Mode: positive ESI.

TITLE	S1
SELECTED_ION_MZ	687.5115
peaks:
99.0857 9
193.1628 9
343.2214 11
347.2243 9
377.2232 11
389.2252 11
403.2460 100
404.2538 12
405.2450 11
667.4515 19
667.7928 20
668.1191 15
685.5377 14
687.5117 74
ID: No confident match or formula. RT 12.4 min.

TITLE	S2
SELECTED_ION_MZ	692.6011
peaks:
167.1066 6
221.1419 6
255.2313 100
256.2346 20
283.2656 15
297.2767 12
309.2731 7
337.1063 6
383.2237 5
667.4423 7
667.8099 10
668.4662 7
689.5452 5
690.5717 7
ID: Formula candidates: C39H82NO8+ (score 0.12, explains 30%). RT 12.4 min.

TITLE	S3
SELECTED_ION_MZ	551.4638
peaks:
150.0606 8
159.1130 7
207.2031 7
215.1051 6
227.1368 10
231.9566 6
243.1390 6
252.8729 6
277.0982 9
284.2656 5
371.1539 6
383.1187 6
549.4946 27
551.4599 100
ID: Tentative composition C32H64NaO5+. Another ion of the same compound would help confirm this. RT 12.4 min.

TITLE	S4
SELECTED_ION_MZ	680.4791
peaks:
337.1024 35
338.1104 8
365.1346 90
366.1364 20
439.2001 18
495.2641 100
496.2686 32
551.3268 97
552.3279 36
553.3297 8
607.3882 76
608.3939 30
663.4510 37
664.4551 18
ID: [M+NH4]+ of C42H63O4P, probably Tris(2,4-di-tert-butylphenyl)phosphate, CC(C)(C)c1ccc(OP(=O)(Oc2ccc(C(C)(C)C)cc2C(C)(C)C)Oc2ccc(C(C)(C)C)cc2C(C)(C)C)c(C(C)(C)C)c1. A better scan would help confirm this. Confidence 0.75. RT 12.6 min.
Possible structures for C42H63O4P [M+NH4]+ (probability): Tris(2,4-di-tert-butylphenyl)phosphate, CC(C)(C)c1ccc(OP(=O)(Oc2ccc(C(C)(C)C)cc2C(C)(C)C)Oc2ccc(C(C)(C)C)cc2C(C)(C)C)c(C(C)(C)C)c1: 75%; none of these: 25%
Peak formulas, by exact mass: 663.4510 = C42H64O4P+ (loss of NH3); 607.3882 = C38H56O4P+ (loss of C4H11N); 551.3268 = C34H48O4P+; 495.2641 = C30H40O4P+; 439.2001 = C26H32O4P+

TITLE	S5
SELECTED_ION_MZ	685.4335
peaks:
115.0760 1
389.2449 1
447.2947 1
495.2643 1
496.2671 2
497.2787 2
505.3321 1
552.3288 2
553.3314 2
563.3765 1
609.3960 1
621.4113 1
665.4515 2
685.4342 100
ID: Composition C42H63NaO4P+; not identified further. Another ion of the same compound would help confirm this. RT 12.7 min.

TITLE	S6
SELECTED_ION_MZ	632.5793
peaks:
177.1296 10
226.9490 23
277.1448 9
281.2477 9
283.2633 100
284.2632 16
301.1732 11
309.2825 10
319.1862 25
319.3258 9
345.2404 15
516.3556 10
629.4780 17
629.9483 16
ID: Formula candidates: C37H78NO6+ (score 0.08, explains 30%). RT 12.7 min.

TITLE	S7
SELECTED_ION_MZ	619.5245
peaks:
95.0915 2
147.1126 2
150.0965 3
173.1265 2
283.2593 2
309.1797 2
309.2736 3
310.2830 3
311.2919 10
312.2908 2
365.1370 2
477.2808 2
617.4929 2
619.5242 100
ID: Tentative composition C39H71O5+. A better scan would help confirm this. RT 12.8 min.

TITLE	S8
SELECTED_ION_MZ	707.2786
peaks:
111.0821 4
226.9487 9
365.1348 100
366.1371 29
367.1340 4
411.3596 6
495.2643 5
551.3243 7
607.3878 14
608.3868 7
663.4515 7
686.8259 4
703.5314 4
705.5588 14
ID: Tentative composition C40H44NaO10+. A better scan would help confirm this. Confidence 0.69. RT 12.8 min.
Peak formulas, by exact mass: 367.1340 = C16H24NaO8+; 365.1348 = C20H22NaO5+

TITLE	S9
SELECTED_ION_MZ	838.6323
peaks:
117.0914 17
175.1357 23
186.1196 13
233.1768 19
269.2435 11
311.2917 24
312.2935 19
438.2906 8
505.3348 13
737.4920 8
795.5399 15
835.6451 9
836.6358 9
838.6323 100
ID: Tentative composition C46H89NNaO10+. Another ion of the same compound would help confirm this. RT 12.8 min.

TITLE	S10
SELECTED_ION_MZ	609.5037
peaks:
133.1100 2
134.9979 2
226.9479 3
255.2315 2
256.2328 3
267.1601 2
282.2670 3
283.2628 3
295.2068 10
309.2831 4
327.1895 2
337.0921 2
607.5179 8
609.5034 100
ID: Tentative composition C37H69O6+. A better scan would help confirm this. RT 12.9 min.

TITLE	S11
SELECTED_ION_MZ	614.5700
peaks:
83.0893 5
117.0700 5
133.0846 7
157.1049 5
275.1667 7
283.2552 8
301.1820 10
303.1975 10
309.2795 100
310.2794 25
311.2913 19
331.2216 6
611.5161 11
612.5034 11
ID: Tentative composition C37H76NO5+. Confidence 0.57. RT 12.9 min.
Peak formulas, by exact mass: 309.2795 = C20H37O2+; 117.0700 = C9H9+

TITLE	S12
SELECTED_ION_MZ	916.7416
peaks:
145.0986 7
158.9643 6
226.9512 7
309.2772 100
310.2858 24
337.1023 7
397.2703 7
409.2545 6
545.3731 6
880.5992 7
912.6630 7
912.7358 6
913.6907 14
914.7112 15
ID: Tentative composition C59H98NO6+. RT 12.9 min.
Peak formulas, by exact mass: 309.2772 = C20H37O2+

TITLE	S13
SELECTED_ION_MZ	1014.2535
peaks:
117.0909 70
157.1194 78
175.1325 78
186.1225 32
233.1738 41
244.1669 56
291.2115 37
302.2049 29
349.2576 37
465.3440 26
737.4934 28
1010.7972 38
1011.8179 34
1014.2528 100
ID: Small ions: 117.0909 C6H13O2+. RT 13.0 min.

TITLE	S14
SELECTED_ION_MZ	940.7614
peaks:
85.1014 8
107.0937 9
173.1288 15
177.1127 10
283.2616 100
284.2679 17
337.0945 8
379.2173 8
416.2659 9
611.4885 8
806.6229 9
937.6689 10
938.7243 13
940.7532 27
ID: Small ions: 85.1014 C6H13+. RT 13.0 min.

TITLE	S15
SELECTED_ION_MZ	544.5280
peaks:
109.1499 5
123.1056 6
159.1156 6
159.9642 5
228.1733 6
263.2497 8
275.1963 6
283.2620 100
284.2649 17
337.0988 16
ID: Likely formula C33H66O4 ([M+NH4]+, ion C33H70NO4+). Confidence 0.76. RT 13.0 min.
Peak formulas, by exact mass: 283.2620 = C18H35O2+; 159.1156 = C12H15+

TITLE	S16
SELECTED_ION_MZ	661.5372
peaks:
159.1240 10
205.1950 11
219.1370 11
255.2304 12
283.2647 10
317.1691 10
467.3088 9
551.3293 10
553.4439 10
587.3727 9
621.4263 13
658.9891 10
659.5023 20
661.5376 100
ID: Tentative composition C39H74NaO6+. A better scan would help confirm this. RT 13.0 min.

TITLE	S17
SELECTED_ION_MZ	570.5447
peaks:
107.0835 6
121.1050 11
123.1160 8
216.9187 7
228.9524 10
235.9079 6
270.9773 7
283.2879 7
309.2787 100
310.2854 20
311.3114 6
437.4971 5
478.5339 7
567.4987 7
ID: Tentative composition C35H72NO4+. Confidence 0.55. RT 13.0 min.
Peak formulas, by exact mass: 478.5339 = C33H68N+ (loss of C2H4O4); 309.2787 = C20H37O2+; 123.1160 = C9H15+

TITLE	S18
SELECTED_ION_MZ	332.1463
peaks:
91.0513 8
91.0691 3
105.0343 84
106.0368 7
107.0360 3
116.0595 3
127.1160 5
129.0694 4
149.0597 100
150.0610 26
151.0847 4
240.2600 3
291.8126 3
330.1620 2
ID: Tentative composition C18H22NO5+. A better scan would help confirm this. RT 13.1 min.

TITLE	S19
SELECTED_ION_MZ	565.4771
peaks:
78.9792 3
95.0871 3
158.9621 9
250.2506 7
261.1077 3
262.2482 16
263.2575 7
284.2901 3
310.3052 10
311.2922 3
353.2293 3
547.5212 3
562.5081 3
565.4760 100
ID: Tentative composition C33H66NaO5+. Another ion of the same compound would help confirm this. RT 13.1 min.

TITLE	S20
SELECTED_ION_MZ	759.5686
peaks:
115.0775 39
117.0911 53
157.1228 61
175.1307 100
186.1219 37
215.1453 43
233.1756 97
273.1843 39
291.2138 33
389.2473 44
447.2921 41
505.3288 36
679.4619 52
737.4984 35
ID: Tentative composition C42H81NO8P+. What was isolated is the M+1 isotope of that ion. RT 13.1 min.

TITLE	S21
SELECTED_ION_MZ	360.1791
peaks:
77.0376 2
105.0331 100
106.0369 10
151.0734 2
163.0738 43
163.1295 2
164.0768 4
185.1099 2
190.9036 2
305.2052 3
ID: Tentative composition C20H26NO5+. Confidence 0.63. RT 13.1 min.
Possible structures for C20H22O5 [M+NH4]+ (probability): Di(propylene glycol) dibenzoate, CC(COCC(C)OC(=O)c1ccccc1)OC(=O)c1ccccc1: 29%; 2-(2-benzoyloxypropoxy)propyl benzoate, CC(COC(=O)c1ccccc1)OCC(C)OC(=O)c1ccccc1: 19%; 2-(1-benzoyloxypropan-2-yloxy)propyl benzoate, CC(COC(=O)c1ccccc1)OC(C)COC(=O)c1ccccc1: 6%; 3-(3-benzoyloxypropoxy)propyl benzoate, O=C(OCCCOCCCOC(=O)c1ccccc1)c1ccccc1: 4%; none of these: 42%
Peak formulas, by exact mass: 105.0331 = C7H5O+

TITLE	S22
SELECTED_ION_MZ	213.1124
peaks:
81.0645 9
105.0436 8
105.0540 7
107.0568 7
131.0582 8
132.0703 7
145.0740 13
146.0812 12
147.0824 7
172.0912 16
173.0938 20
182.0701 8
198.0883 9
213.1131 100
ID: Tentative composition C12H13N4+. A better scan would help confirm this. RT 13.2 min.

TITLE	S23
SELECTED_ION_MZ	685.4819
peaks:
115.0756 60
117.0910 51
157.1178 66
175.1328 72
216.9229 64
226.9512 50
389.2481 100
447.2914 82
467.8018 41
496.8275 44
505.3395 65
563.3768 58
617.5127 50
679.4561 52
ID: Small ions: 117.0910 C6H13O2+, 115.0756 C6H11O2+. RT 13.2 min.

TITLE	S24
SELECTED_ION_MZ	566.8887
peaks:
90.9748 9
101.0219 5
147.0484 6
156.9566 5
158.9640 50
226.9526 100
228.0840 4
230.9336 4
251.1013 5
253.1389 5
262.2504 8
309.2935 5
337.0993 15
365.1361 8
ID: Likely salt cluster ion: C8O8F12Na5+. Confidence 0.86. RT 13.3 min.

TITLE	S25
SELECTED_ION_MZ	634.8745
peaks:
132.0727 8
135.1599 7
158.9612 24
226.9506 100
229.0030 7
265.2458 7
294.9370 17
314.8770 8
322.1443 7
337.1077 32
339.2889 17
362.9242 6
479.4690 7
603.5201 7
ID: Likely inorganic or metal-containing ion. A better scan would help confirm this. Confidence 0.78. RT 13.3 min.

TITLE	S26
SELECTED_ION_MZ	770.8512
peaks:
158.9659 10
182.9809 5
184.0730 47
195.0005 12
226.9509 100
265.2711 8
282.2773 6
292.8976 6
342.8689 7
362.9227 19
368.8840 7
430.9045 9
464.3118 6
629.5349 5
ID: Likely salt cluster ion: C11H7O18F6Na10+. A better scan would help confirm this. Confidence 0.88. RT 13.3 min.

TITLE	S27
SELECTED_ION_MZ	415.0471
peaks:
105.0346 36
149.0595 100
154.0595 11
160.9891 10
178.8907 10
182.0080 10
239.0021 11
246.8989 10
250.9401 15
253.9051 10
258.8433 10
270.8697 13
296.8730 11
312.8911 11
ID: Tentative composition C15H16ClN4O6S+. Confidence 0.52. RT 13.4 min.
Possible structures for C15H15ClN4O6S [M+H]+ (probability): CCOC(=O)c1ccccc1S(=O)(=O)NC(=O)Nc1nc(Cl)cc(OC)n1: 50%; none of these: 50%
Peak formulas, by exact mass: 250.9401 = C7H4ClO6S+; 239.0021 = C10H8ClN2OS+; 182.0080 = C7H4NO5+; 149.0595 = C9H9O2+

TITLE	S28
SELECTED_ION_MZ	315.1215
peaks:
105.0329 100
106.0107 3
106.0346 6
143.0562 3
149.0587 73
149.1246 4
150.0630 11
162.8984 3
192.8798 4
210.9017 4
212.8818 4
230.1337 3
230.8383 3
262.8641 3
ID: [M+H]+ of C18H18O5; probably Diethylene glycol dibenzoate, O=C(OCCOCCOC(=O)c1ccccc1)c1ccccc1 or a near isomer. Confidence 0.81. RT 13.6 min.
Possible structures for C18H18O5 [M+H]+ (probability): Diethylene glycol dibenzoate, O=C(OCCOCCOC(=O)c1ccccc1)c1ccccc1: 35%; none of these: 65%
Peak formulas, by exact mass: 149.0587 = C9H9O2+; 105.0329 = C7H5O+

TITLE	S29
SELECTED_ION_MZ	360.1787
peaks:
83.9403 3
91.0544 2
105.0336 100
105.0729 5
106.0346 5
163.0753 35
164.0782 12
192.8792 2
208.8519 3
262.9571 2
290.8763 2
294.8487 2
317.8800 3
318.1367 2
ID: Tentative composition C20H26NO5+. A better scan would help confirm this. Confidence 0.89. RT 13.7 min.
Peak formulas, by exact mass: 163.0753 = C10H11O2+; 105.0336 = C7H5O+

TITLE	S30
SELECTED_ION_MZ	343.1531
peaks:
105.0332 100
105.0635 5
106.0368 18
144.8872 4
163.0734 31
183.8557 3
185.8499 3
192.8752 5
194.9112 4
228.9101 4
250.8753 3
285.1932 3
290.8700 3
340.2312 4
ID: [M+H]+ of C20H22O5; probably Di(propylene glycol) dibenzoate, CC(COCC(C)OC(=O)c1ccccc1)OC(=O)c1ccccc1 or a near isomer. Confidence 0.74. RT 13.8 min.
Possible structures for C20H22O5 [M+H]+ (probability): Di(propylene glycol) dibenzoate, CC(COCC(C)OC(=O)c1ccccc1)OC(=O)c1ccccc1: 43%; 3-(2-benzoyloxypropoxy)propyl benzoate, CC(COCCCOC(=O)c1ccccc1)OC(=O)c1ccccc1: 12%; 2-(2-benzoyloxypropoxy)propyl benzoate, CC(COC(=O)c1ccccc1)OCC(C)OC(=O)c1ccccc1: 8%; none of these: 37%
Peak formulas, by exact mass: 105.0332 = C7H5O+

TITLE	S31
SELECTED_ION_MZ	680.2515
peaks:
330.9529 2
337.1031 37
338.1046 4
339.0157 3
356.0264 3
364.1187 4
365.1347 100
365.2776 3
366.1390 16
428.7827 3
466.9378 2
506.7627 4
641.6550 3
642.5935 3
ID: Formula candidates: C30H43NNaO15+ (score 0.17, explains 66%). RT 13.8 min.

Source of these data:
Source: Homo sapiens
Acquired on: maXis
Study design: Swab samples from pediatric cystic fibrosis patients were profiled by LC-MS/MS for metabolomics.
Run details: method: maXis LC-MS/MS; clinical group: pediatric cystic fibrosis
Data set: Pediatric CF samples
